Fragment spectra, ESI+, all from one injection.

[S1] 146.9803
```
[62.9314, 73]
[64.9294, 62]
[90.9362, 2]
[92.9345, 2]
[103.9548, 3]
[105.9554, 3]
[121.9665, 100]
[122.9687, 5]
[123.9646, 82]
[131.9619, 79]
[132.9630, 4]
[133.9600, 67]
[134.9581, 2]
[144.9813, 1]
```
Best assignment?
Likely inorganic or metal-containing ion. Eluted at 12.0 min.

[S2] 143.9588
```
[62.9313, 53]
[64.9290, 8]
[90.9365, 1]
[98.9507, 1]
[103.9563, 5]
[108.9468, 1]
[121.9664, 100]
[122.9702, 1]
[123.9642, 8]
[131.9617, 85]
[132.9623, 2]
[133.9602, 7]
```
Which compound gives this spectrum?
Likely inorganic or metal-containing ion. Eluted at 12.0 min.

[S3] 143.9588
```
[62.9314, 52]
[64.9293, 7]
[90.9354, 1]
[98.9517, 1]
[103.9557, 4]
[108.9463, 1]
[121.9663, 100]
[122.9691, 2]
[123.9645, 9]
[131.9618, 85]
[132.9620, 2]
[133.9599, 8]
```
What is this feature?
Likely inorganic or metal-containing ion. Eluted at 12.5 min.

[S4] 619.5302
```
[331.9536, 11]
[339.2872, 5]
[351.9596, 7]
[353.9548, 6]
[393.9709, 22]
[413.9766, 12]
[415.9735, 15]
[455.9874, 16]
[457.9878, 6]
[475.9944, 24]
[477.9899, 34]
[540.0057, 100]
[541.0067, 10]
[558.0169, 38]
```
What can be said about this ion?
Ion formula probably C39H71O5+. Some main peaks are unassigned, so the spectrum may be mixed. Eluted at 10.7 min.

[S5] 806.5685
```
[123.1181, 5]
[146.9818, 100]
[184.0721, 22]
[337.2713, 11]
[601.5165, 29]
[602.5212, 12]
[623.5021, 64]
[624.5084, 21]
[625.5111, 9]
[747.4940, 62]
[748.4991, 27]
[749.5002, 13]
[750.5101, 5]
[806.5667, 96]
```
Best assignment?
Ion formula probably C44H82NNaO8P+. Likely class: Glycerophospholipids. Eluted at 9.4 min.
Peak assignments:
  146.9818 C2H5NaO4P+
  337.2713 C19H38NaO3+
  601.5165 C37H70NaO4+
  747.4940 C41H73NaO8P+ (C3H9N lost)
  806.5667 precursor

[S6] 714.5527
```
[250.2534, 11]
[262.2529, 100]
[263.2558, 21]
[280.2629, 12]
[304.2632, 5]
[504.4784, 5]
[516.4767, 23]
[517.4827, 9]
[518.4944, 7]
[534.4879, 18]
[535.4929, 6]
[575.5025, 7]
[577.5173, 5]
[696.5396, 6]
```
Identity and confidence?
A weak lead: HexCer 34:2;O3, C40H75NO9, [M+H]+. Eluted at 9.9 min.
Peak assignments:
  250.2534 C17H32N+
  262.2529 C18H32N+
  304.2632 C20H34NO+
  504.4784 C33H62NO2+
  516.4767 C34H62NO2+ (C6H14O7 lost)
  518.4944 C34H64NO2+ (C6H12O7 lost)
  534.4879 C34H64NO3+ (C6H12O6 lost)
  575.5025 C37H67O4+ (C3H9NO5 lost)

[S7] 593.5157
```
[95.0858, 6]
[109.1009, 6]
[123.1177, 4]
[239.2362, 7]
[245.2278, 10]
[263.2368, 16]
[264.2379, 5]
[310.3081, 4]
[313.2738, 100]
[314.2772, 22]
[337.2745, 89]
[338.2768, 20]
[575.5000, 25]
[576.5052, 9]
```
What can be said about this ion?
Ion formula probably C37H69O5+. Eluted at 10.6 min.
Peak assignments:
  95.0858 C7H11+
  109.1009 C8H13+
  123.1177 C9H15+
  245.2278 C18H29+
  263.2368 C18H31O+
  313.2738 C19H37O3+
  337.2745 C21H37O3+

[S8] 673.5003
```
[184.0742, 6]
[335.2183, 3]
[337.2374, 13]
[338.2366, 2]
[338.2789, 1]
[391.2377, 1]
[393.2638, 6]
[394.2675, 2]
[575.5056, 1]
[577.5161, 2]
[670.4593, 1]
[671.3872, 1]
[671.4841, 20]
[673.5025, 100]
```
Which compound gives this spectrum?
Ion formula probably C39H70NaO7+. Eluted at 10.0 min.
Peak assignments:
  184.0742 C9H12O4+•
  337.2374 C20H33O4+
  393.2638 C23H37O5+
  575.5056 C37H67O4+ (C2H3NaO3 lost)
  673.5025 precursor

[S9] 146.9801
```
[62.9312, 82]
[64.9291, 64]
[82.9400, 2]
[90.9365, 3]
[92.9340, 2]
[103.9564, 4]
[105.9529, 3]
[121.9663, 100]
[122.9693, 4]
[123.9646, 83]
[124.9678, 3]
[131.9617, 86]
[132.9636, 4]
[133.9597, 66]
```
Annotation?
Likely inorganic or metal-containing ion. Eluted at 11.0 min.

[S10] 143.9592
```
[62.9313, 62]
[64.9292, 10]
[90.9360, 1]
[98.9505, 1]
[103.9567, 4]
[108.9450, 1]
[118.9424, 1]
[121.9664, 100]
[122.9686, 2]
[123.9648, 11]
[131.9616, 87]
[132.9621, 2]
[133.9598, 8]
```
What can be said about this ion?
Likely inorganic or metal-containing ion. Eluted at 11.4 min.

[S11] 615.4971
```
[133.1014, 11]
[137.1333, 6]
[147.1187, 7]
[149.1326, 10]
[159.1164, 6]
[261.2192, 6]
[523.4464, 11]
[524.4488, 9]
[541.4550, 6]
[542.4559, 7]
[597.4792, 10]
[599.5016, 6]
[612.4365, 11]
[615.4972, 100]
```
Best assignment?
The ion is C39H67O5+. This scan alone may not settle the call. Eluted at 9.7 min.

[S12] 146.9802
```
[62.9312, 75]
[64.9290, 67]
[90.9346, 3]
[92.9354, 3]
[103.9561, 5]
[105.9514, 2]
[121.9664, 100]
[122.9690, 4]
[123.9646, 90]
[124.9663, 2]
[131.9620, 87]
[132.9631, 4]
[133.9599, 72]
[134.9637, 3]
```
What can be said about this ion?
Likely inorganic or metal-containing ion. Eluted at 11.5 min.

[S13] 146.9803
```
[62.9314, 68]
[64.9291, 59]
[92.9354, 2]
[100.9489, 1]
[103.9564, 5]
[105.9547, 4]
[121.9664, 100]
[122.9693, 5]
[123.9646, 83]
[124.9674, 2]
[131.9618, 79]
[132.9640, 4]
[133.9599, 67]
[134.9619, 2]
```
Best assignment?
Likely inorganic or metal-containing ion. Eluted at 13.1 min.

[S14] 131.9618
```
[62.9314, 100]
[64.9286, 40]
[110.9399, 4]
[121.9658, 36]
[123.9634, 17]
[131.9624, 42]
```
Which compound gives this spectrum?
Likely inorganic or metal-containing ion. Eluted at 13.1 min.

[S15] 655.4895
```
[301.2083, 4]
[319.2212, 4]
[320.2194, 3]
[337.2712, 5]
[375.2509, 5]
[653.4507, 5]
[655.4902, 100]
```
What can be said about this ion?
Ion C39H68NaO6+, likely [M+Na]+ of C39H68O6; structure open. This scan alone may not settle the call. Eluted at 10.4 min.
Peak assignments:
  337.2712 C19H38NaO3+
  375.2509 C21H36NaO4+
  655.4902 precursor

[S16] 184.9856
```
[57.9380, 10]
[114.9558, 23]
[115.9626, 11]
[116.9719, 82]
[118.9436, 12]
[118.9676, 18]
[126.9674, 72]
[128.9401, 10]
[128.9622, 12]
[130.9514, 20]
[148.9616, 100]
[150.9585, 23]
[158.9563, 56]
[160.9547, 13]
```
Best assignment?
Likely inorganic or metal-containing ion. Eluted at 13.3 min.

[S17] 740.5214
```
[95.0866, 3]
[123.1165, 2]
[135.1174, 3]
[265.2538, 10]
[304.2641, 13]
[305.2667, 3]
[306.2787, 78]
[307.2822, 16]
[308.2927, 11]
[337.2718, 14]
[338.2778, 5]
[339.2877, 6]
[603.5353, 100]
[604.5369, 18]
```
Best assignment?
Tentatively LNAPE 18:2/N-18:2, CCCCCC=CCC=CCCCCCCCC(=O)NCCOP(=O)(O)OCC(O)COC(=O)CCCCCCCC=CCC=CCCCCC or a related isomer (C41H74NO8P, [M+H]+). Likely class: Glycerophospholipids. Eluted at 9.3 min.
Peak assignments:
  265.2538 C18H33O+
  304.2641 C20H34NO+
  306.2787 C20H36NO+
  603.5353 C39H71O4+ (C2H4NO4P lost)
Chance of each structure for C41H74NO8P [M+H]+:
  LNAPE 18:2/N-18:2, CCCCCC=CCC=CCCCCCCCC(=O)NCCOP(=O)(O)OCC(O)COC(=O)CCCCCCCC=CCC=CCCCCC (54%)
  other (46%)

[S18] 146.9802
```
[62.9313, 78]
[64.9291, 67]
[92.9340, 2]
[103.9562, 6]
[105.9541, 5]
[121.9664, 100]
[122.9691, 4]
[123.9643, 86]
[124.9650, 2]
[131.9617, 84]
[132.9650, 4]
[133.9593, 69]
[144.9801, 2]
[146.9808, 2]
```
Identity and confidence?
Likely inorganic or metal-containing ion. Eluted at 10.4 min.

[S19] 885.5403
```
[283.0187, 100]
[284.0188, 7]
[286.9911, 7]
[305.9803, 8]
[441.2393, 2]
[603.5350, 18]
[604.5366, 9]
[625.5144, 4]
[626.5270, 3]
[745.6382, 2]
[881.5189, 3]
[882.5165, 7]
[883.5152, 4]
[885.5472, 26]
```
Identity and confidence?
Ion formula probably C45H81NaO13P+. The selected precursor is its M+2 isotope peak. Eluted at 9.8 min.

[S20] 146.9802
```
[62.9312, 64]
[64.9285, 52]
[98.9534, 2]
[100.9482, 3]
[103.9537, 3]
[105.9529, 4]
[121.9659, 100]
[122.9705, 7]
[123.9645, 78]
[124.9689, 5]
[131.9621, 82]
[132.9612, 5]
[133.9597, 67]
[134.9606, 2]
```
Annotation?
Likely inorganic or metal-containing ion. Eluted at 9.4 min.

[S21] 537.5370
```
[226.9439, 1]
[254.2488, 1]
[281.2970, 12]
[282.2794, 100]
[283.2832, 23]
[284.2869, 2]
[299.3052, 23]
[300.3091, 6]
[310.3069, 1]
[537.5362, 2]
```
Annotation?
Tentatively N-[2-(hexadecanoylamino)ethyl]hexadecanamide, CCCCCCCCCCCCCCCC(=O)NCCNC(=O)CCCCCCCCCCCCCCC or a related isomer (C34H68N2O2, [M+H]+). Likely class: Fatty Acyls. Eluted at 12.0 min.
Peak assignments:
  282.2794 C18H36NO+
  537.5362 precursor
Chance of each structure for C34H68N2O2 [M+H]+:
  N-[2-(hexadecanoylamino)ethyl]hexadecanamide, CCCCCCCCCCCCCCCC(=O)NCCNC(=O)CCCCCCCCCCCCCCC (68%)
  other (32%)

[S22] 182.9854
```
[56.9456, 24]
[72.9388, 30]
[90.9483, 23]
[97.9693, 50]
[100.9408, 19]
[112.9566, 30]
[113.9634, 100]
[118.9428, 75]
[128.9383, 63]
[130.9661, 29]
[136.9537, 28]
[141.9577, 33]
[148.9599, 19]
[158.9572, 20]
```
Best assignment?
Likely inorganic or metal-containing ion. Eluted at 13.4 min.

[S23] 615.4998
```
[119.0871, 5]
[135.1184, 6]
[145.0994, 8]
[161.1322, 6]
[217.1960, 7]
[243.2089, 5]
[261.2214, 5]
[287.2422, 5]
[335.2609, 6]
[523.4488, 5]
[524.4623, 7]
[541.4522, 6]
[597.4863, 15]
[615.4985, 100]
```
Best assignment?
Ion formula probably C39H67O5+. Eluted at 9.1 min.

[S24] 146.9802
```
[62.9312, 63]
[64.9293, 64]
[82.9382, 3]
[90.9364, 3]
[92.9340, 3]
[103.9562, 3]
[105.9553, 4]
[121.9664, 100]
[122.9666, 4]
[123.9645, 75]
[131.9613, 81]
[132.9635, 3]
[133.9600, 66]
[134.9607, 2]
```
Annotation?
Likely inorganic or metal-containing ion. Eluted at 9.9 min.

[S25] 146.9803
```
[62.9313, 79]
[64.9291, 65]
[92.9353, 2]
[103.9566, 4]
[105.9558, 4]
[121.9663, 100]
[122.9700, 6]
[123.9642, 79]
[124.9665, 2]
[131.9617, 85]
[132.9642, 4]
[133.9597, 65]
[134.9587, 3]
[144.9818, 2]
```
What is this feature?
Likely inorganic or metal-containing ion. Eluted at 12.5 min.

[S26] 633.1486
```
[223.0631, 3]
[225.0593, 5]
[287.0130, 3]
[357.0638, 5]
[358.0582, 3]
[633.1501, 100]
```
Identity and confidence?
Likely siloxane background ion. This scan alone may not settle the call. Eluted at 9.5 min.

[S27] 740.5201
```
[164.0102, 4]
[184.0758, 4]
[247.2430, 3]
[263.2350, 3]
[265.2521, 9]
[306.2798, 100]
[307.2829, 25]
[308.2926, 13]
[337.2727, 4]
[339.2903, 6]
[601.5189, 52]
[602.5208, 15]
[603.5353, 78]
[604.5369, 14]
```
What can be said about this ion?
Tentatively LNAPE 18:2/N-18:2, CCCCCC=CCC=CCCCCCCCC(=O)NCCOP(=O)(O)OCC(O)COC(=O)CCCCCCCC=CCC=CCCCCC or a related isomer (C41H74NO8P, [M+H]+). Likely class: Glycerophospholipids. Eluted at 9.7 min.
Peak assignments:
  265.2521 C18H33O+
  306.2798 C20H36NO+
  339.2903 C21H39O3+
  601.5189 C39H69O4+ (C2H6NO4P lost)
  603.5353 C39H71O4+ (C2H4NO4P lost)
Chance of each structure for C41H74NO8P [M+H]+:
  LNAPE 18:2/N-18:2, CCCCCC=CCC=CCCCCCCCC(=O)NCCOP(=O)(O)OCC(O)COC(=O)CCCCCCCC=CCC=CCCCCC (54%)
  other (46%)

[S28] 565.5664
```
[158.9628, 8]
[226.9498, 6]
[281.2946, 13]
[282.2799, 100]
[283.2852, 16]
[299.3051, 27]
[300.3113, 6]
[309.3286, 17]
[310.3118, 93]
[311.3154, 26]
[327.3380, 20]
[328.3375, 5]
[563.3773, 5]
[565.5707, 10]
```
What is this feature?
Tentatively N-[2-(hexadecanoylamino)ethyl]octadecanamide, CCCCCCCCCCCCCCCCCC(=O)NCCNC(=O)CCCCCCCCCCCCCCC or a related isomer (C36H72N2O2, [M+H]+). Eluted at 13.1 min.
Peak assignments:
  282.2799 C18H36NO+
  310.3118 C20H40NO+
  327.3380 C20H43N2O+
  565.5707 precursor
Chance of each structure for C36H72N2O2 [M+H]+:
  N-[2-(hexadecanoylamino)ethyl]octadecanamide, CCCCCCCCCCCCCCCCCC(=O)NCCNC(=O)CCCCCCCCCCCCCCC (64%)
  other (36%)

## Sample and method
Source given for the study: food metagenome
Instrument: maXis
Material: food
Method: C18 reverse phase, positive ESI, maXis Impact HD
Extract: ethanol-water
Project: GFOP - Food - Plate1-26;28
Tags: Food, Global FoodOmics, GFOP, Beverage
Accession: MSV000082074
